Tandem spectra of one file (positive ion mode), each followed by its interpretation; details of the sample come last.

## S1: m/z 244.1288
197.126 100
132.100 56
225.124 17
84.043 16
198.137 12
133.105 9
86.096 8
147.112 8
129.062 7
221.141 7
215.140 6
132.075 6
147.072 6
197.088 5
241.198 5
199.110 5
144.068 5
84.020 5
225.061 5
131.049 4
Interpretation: Ion formula C10H18N3O4+; adduct and structure open. It comes off at 2.3 min.

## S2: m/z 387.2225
229.154 100 C11H21N2O3+
187.107 99 C8H15N2O3+
272.158 54 C12H22N3O4+
173.092 46 C7H13N2O3+
215.137 33 C10H19N2O3+
110.072 33 C5H8N3+
270.179 33 C13H24N3O3+
387.227 31 precursor
244.127 27 C10H18N3O4+
116.070 20 C5H10NO2+
187.143 19 C9H19N2O2+
385.241 14
233.148 14 C10H21N2O4+
227.100 13
129.103 12 C6H13N2O+
230.148 9 C10H20N3O3+
229.121 9 C15H17O2+
175.107 8 C7H15N2O3+
171.117 7 C13H15+
330.196 7
145.097 7 C6H13N2O2+
227.137 7 C11H19N2O3+
173.129 6 C8H17N2O2+
274.141 6
147.077 5 C5H11N2O3+
256.129 5 C11H18N3O4+
86.095 5 C5H12N+
84.079 5 C5H10N+
131.081 5 C5H11N2O2+
159.078 5 C6H11N2O3+
112.076 5
185.168 5
212.062 4
101.075 4
260.192 4
212.130 4
Interpretation: Likely formula C17H30N4O6 ([M+H]+, ion C17H31N4O6+). Confidence 0.83. It comes off at 1.9 min.

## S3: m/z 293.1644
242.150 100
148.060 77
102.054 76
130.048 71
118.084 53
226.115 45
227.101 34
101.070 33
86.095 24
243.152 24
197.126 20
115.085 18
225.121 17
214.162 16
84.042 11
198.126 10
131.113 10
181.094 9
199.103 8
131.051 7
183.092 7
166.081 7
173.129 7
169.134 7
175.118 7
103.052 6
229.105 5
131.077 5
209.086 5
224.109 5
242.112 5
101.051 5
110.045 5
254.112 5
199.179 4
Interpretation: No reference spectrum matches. No formula scored well. Fragments with one fitting formula: 118.084 C5H12NO2+, 115.085 C5H11N2O+, 102.054 C4H8NO2+, 101.070 C4H9N2O+, 86.095 C5H12N+. Possible markers: 86.095 (leucine or isoleucine immonium). It comes off at 2.4 min.

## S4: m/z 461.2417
461.242 100 precursor
183.147 18 C10H19N2O+
229.099 11
187.105 11
181.097 11 C9H13N2O2+
330.200 10
342.181 9
201.103 9
104.052 8 C4H10NS+
459.276 8
211.139 7 C6H19N4O4+
213.158 5 C11H21N2O2+
86.096 5 C5H12N+
244.132 5 C15H18NO2+
219.135 5 C9H19N2O4+
233.143 4 C9H21N4OS+
314.172 4
231.099 4
215.138 4 C10H19N2O3+
243.135 4
177.103 3 C10H13N2O+
235.117 3
247.132 3 C15H19O3+
203.102 3 C8H15N2O4+
343.182 3
185.166 3 C10H21N2O+
258.149 3
101.070 3 C4H9N2O+
184.151 3
344.180 3
217.117 2 C9H17N2O4+
229.154 2 C11H21N2O3+
197.127 2 C10H17N2O2+
266.121 2 C14H20NO2S+
130.054 2
148.060 2 C5H10NO4+
Interpretation: Likely formula C20H36N4O6S ([M+H]+, ion C20H37N4O6S+). A better scan would help confirm this. Confidence 0.92. It comes off at 2.2 min.
Candidates for C20H36N4O6S [M+H]+, with the chance of each: CSCCC(N)C(=O)N1CCCC1C(=O)NC(CC(C)C)C(=O)NC(C(=O)O)C(C)O (in silico) (14%); CCC(C)C(NC(=O)C1CCCN1C(=O)C(N)CCSC)C(=O)NC(C(=O)O)C(C)O (in silico) (5%); not listed (81%)

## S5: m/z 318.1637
244.164 100 C11H22N3O3+
300.167 74
318.163 72 precursor
286.166 51
227.115 45
255.108 45
181.094 24
129.103 19 C6H13N2O+
301.170 16
84.081 16 C5H10N+
217.135 16
245.168 15
147.113 13 C6H15N2O2+
228.119 12
245.096 12
136.073 10
173.125 9
283.106 9
264.138 9
245.124 9
310.159 8
254.132 8 C8H20N3O6+
226.156 8 C11H20N3O2+
120.080 8 C8H10N+
203.103 7 C8H15N2O4+
217.103 7
130.087 7 C6H12NO2+
256.114 6
148.061 6 C5H10NO4+
287.167 6
147.095 6
120.045 6 C7H6NO+
309.172 6
102.052 5
153.099 5
130.046 5
Interpretation: Likely formula C13H23N3O6 ([M+H]+, ion C13H24N3O6+). A better scan would help confirm this. Confidence 0.82. It comes off at 2.0 min.

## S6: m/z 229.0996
181.097 100 C9H13N2O2+
229.100 96 precursor
125.070 10 C6H9N2O+
182.097 7
Interpretation: [M+H]+ of C10H16N2O2S; a weak lead is cyclo(methionylpropyl), CSCCC1NC(=O)C2CCCN2C1=O or something close to it. Class: Carboxylic acids and derivatives. A better scan would help confirm this. Confidence 0.58. It comes off at 2.1 min.
Candidates for C10H16N2O2S [M+H]+, with the chance of each: cyclo(methionylpropyl), CSCCC1NC(=O)C2CCCN2C1=O (58%); not listed (42%)

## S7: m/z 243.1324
225.121 100 C11H17N2O3+
243.133 98 precursor
197.128 67 C10H17N2O2+
120.075 12
198.134 10
102.050 10
211.145 10
217.123 10
133.103 9
86.090 8
188.104 8
231.166 8
84.042 8
115.087 8 C5H11N2O+
130.050 7 C5H8NO3+
144.123 7
129.075 7
132.082 7 C9H10N+
195.105 7
224.172 7
229.108 7
130.098 7
165.053 6 C9H9O3+
234.121 6
216.111 5
168.084 5
182.092 5
185.098 5
201.124 4 C9H17N2O3+
120.060 4
Interpretation: Likely formula C11H18N2O4 ([M+H]+, ion C11H19N2O4+). A better scan would help confirm this. Confidence 0.91. It comes off at 2.2 min.
Candidates for C11H18N2O4 [M+H]+, with the chance of each: Pyroglutamylleucine, CC(C)CC(NC(=O)C1CCC(=O)N1)C(=O)O (35%); PyroglutamylIsoleucine, CCC(C)C(NC(=O)C1CCC(=O)N1)C(=O)O (13%); not listed (52%)

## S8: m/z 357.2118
148.061 100 C5H10NO4+
86.097 70 C5H12N+
129.107 65
226.115 60
185.126 55 C9H17N2O2+
227.107 46
244.164 44 C11H22N3O3+
284.124 42 C12H18N3O5+
102.053 40
106.050 40 C3H8NO3+
340.186 39 C16H26N3O5+
197.123 38 C5H17N4O4+
254.148 31 C12H20N3O3+
355.190 30
201.121 29 C9H17N2O3+
243.134 29 C11H19N2O4+
245.113 29 C10H17N2O5+
198.100 28
285.110 26
235.113 25
339.150 25
132.081 25 C9H10N+
186.119 24
231.171 24 C11H23N2O3+
261.145 24 C11H21N2O5+
263.149 24 C13H19N4O2+
259.156 23
340.153 22
325.184 22 C15H25N4O4+
129.066 22 C5H9N2O2+
173.093 22 C7H13N2O3+
225.095 21
181.100 21 C14H13+
231.157 21 C12H23O4+
348.162 20
116.067 20
Interpretation: Likely formula C16H28N4O5 ([M+H]+, ion C16H29N4O5+). A better scan would help confirm this. Confidence 0.85. It comes off at 2.2 min.
Candidates for C16H28N4O5 [M+H]+, with the chance of each: Pro-Gln-Ile, CCC(C)C(NC(=O)C(CCC(N)=O)NC(=O)C1CCCN1)C(=O)O (14%); not listed (86%)

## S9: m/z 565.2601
331.157 100
565.261 86 precursor
562.267 61
563.273 54
215.137 32
244.128 23 C10H18N3O4+
227.103 22
215.108 17
185.096 16 C13H13O+
332.153 16
249.068 15
102.055 13 C4H8NO2+
316.138 13
129.104 12 C6H13N2O+
546.279 12
344.147 12
234.110 11
545.221 11
210.095 11
261.120 10 C9H17N4O5+
242.108 10 C5H16N5O6+
429.243 10
414.245 9
173.125 9
230.143 9
348.139 9 C13H22N3O8+
197.103 9
247.103 9 C8H15N4O5+
197.130 8
207.108 8 C6H15N4O4+
480.241 8 C22H34N5O7+
544.259 8
212.075 8
510.254 8 C23H36N5O8+
262.119 8 C13H16N3O3+
231.092 8
Interpretation: Likely formula C25H36N6O9 ([M+H]+, ion C25H37N6O9+). Class: Polypeptides. A better scan would help confirm this. Confidence 0.89. It comes off at 1.8 min.

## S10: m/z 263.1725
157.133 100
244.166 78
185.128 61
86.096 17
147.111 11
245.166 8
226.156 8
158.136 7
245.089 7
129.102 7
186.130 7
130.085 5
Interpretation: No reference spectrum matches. No formula scored well. Losses from the precursor: C6H6 to 185.128. Fragments with one fitting formula: 147.111 C6H15N2O2+, 86.096 C5H12N+. Possible markers: 86.096 (leucine or isoleucine immonium). It comes off at 2.0 min.

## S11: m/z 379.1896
185.091 100
120.065 70 C4H10NO3+
157.096 70
227.103 41
171.077 21
217.081 21
199.107 21
102.054 17 C4H8NO2+
370.183 15
370.679 14
282.144 13
324.149 13
86.096 12 C5H12N+
167.084 11
216.095 11
234.109 10
371.182 10
197.121 9
264.131 9
186.094 9
195.111 7
129.102 7 C6H13N2O+
201.119 7 C7H18N2NaO3+
340.184 6
229.115 6 C8H18N2NaO4+
296.156 6 C12H23N3NaO4+
330.160 6
331.164 6
121.067 6
312.151 6 C12H23N3NaO5+
361.672 6
199.074 5
235.109 5
147.075 5 C5H11N2O3+
116.070 5 C5H10NO2+
110.067 5 C3H9N3Na+
Interpretation: Ion formula probably C16H28N4NaO5+. Another ion of the same compound would help confirm this. Confidence 0.54. It comes off at 2.2 min.

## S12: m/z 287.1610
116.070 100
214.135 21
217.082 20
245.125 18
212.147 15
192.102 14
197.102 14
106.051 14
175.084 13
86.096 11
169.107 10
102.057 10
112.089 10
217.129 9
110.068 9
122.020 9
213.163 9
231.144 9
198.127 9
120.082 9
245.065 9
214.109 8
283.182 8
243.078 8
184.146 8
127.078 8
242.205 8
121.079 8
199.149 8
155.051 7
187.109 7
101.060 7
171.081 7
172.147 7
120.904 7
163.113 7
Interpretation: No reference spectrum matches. No formula scored well. Fragments with one fitting formula: 116.070 C5H10NO2+, 102.057 C4H8NO2+, 86.096 C5H12N+. It comes off at 2.3 min.

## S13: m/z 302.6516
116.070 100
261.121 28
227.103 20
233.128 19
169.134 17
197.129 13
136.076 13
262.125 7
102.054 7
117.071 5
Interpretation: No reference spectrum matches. No formula scored well. Fragments with one fitting formula: 102.054 C4H8NO2+. It comes off at 2.4 min.

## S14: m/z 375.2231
227.174 100 C12H23N2O2+
199.180 61 C11H23N2O+
375.225 53 precursor
261.122 45 C14H17N2O3+
270.182 30 C13H24N3O3+
205.113 19
229.158 15
373.208 14
148.064 14
233.127 13 C13H17N2O2+
200.185 12
120.064 12 C4H10NO3+
86.096 11 C5H12N+
130.053 11
219.130 9
262.138 8 C10H20N3O5+
129.103 8 C6H13N2O+
157.095 8 C7H13N2O2+
344.180 8 C15H26N3O6+
197.135 7
357.205 7
136.076 7 C8H10NO+
245.139 6
263.139 6 C14H19N2O3+
147.078 6 C5H11N2O3+
171.117 6 C13H15+
212.098 6
270.146 6 C12H20N3O4+
186.126 6 C13H16N+
201.124 6 C9H17N2O3+
173.124 6
225.163 6
102.052 6
228.114 6 C13H14N3O+
209.095 6
259.133 6
Interpretation: Likely formula C16H30N4O6 ([M+H]+, ion C16H31N4O6+). Confidence 0.90. It comes off at 1.9 min.

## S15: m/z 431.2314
431.230 100 precursor
244.163 95 C11H22N3O3+
310.167 94
243.133 59 C11H19N2O4+
104.053 55 C4H10NS+
310.663 34
197.127 23 C10H17N2O2+
217.130 20 C8H17N4O3+
229.099 18
183.145 16
300.188 15 C14H26N3O4+
211.143 14 C11H19N2O2+
86.097 14 C5H12N+
245.171 13 C12H25N2OS+
429.264 13
132.100 13
245.127 13 C9H17N4O4+
233.147 12 C10H21N2O4+
205.080 12
429.206 12
391.231 11
342.180 11
205.114 11
225.121 10
219.134 10 C9H19N2O4+
296.198 10
199.181 10 C11H23N2O+
226.155 10 C11H20N3O2+
215.139 9 C10H19N2O3+
201.112 9
173.126 9
311.178 8
230.106 8
185.162 8
120.079 8 C8H10N+
242.155 7
Interpretation: Ion formula probably C19H35N4O5S+. A better scan would help confirm this. Confidence 0.70. It comes off at 2.4 min.
Candidates for C19H34N4O5S [M+H]+, with the chance of each: CCC(C)C(NC(=O)C(C)N)C(=O)N1CCCC1C(=O)NC(CCSC)C(=O)O (7%); CSCCC(NC(=O)C1CCCN1C(=O)C(CC(C)C)NC(=O)C(C)N)C(=O)O (3%); not listed (90%)

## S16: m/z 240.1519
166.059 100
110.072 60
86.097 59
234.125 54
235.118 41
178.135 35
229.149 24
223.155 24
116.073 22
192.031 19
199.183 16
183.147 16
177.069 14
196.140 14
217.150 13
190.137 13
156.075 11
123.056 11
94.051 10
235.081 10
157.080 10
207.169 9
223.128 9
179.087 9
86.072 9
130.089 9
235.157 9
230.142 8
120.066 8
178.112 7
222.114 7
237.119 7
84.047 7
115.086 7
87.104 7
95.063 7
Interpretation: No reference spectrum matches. No formula scored well. Fragments with one fitting formula: 86.097 C5H12N+. Possible markers: 86.097 (leucine or isoleucine immonium). It comes off at 2.1 min.

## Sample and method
Source: Staphylococcus epidermidis
MS platform: maXis
This injection: extract: methanol; setting: healthy human skin isolate; medium: Tryptic Soy Broth; material: bacterial culture supernatant extract
Title: Staphylococcus healthy skin isolates
